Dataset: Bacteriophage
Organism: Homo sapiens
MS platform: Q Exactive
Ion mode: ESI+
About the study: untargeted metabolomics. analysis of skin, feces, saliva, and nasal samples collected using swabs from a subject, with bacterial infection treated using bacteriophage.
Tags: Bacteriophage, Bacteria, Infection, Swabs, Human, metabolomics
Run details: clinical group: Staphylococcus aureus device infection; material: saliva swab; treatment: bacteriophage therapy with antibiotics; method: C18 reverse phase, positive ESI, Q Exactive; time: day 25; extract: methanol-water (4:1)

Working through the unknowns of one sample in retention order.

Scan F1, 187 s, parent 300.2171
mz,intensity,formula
67.055,11,C5H7+
76.040,100,C2H6NO2+
81.070,18,C6H9+
95.086,24,C7H11+
109.101,20,C8H13+
119.086,8,C9H11+
123.117,13,C9H15+
130.065,8,C9H8N+
133.101,9,C10H13+
189.164,35,C14H21+
207.175,18,C14H23O+ (loss of C2H7NO3)
265.144,11,
282.207,27,C16H28NO3+ (loss of H2O)
300.215,12,C16H30NO4+ (precursor)
Tentatively the lipid FA 14:1;O amide of glycine (C16H29NO4, [M+H]+).

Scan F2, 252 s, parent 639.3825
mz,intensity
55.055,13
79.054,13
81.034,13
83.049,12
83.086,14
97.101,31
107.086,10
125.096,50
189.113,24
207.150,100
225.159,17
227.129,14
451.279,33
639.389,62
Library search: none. No formula scored well. Low-mass fragments fit 125.096 C8H13O+, 107.086 C8H11+, 97.101 C7H13+, 83.086 C6H11+, 83.049 C5H7O+, 81.034 C5H5O+, 79.054 C6H7+, 55.055 C4H7+.

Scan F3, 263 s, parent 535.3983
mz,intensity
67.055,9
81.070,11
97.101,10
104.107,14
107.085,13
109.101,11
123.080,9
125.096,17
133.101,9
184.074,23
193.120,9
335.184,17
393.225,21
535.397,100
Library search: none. No formula scored well. Low-mass fragments fit 133.101 C10H13+, 125.096 C8H13O+, 123.080 C8H11O+, 109.101 C8H13+, 107.085 C8H11+, 104.107 C5H14NO+, 97.101 C7H13+, 81.070 C6H9+, 67.055 C5H7+.

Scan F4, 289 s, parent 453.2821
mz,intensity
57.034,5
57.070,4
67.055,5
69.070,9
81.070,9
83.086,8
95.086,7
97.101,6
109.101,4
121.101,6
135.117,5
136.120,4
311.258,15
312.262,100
Ion formula probably C21H43NO7P+. What was isolated is the M+1 isotope of that ion.

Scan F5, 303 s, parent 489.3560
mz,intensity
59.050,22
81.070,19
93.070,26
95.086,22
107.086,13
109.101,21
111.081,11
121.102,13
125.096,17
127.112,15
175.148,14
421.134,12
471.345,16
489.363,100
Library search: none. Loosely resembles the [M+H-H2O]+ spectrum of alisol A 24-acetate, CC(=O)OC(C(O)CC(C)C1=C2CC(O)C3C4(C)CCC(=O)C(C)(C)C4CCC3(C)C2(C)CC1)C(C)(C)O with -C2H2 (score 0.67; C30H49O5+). Candidate ion formulas, none certain: C30H49O5+ 0.78. Assuming C30H49O5+: fragment formulas: 175.148 C13H19+, 127.112 C8H15O+, 125.096 C8H13O+, 121.102 C9H13+, 111.081 C7H11O+, 109.101 C8H13+, 107.086 C8H11+, 95.086 C7H11+, 93.070 C7H9+, 81.070 C6H9+, 59.050 C3H7O+. Precursor loses H2O to 471.345.

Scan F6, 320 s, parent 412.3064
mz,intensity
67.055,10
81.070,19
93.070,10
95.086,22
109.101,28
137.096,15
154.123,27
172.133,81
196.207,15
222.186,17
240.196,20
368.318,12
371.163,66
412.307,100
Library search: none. No formula scored well. Precursor loses CO2 to 368.318. Low-mass fragments fit 172.133 C9H18NO2+, 154.123 C9H16NO+, 137.096 C9H13O+, 109.101 C8H13+, 95.086 C7H11+, 93.070 C7H9+, 81.070 C6H9+, 67.055 C5H7+.

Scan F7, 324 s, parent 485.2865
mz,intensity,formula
57.070,13,C4H9+
71.086,14,C5H11+
81.070,6,C6H9+
83.086,5,C6H11+
85.101,8,C6H13+
95.086,9,C7H11+
97.101,5,C7H13+
98.984,7,H4O4P+
105.034,7,C7H5O+
109.102,5,C8H13+
155.010,13,C3H8O5P+
163.075,7,C10H11O2+
313.274,100,C19H37O3+
449.264,4,
Tentatively the lipid LPG 16:0 (C22H45O9P, [M+H]+).

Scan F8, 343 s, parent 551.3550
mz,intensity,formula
57.070,5,C4H9+
71.086,6,C5H11+
73.029,2,C3H5O2+
73.065,2,C4H9O+
85.101,4,C6H13+
87.044,5,C4H7O2+
89.060,22,
111.042,2,C4H8NaO2+
133.086,11,
177.113,3,
184.074,2,C9H12O4+•
199.094,2,C8H16NaO4+
465.249,2,
551.356,100,C29H52NaO8+ (precursor)
[M+Na]+ of C29H52O8; a weak lead is CCCCCCC(C)(C)c1ccc(OCCOCCOCCOCCOCCOCCOCCO)cc1 or something close to it.
Possible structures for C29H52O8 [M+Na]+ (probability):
36% CCCCCCC(C)(C)c1ccc(OCCOCCOCCOCCOCCOCCOCCO)cc1
5% CCCCCCCCCc1ccc(OCCOCCOCCOCCOCCOCCOCCO)cc1
59% other

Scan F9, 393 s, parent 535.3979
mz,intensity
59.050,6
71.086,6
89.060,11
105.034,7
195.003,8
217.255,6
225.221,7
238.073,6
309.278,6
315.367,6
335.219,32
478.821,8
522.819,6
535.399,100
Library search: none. No formula scored well. Low-mass fragments fit 89.060 C4H9O2+, 71.086 C5H11+, 59.050 C3H7O+.
